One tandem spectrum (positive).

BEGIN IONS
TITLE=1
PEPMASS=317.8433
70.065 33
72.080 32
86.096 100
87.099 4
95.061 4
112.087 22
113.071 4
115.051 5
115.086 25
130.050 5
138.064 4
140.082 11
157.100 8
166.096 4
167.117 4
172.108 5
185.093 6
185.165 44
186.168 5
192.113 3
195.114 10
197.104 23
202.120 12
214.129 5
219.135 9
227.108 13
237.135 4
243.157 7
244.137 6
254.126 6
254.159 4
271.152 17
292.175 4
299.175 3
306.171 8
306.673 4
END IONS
Fragments with one fitting formula: 115.086 C5H11N2O+, 86.096 C5H12N+, 72.080 C4H10N+, 70.065 C4H8N+. Retention 43 s.

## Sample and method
Source: Homo sapiens
MS platform: maXis
Sample: time: time point 2; material: saliva; extract: methanol; treatment: after tooth brushing
Dataset: SEED - Saliva Metabolomics
Keywords: SEED, Saliva
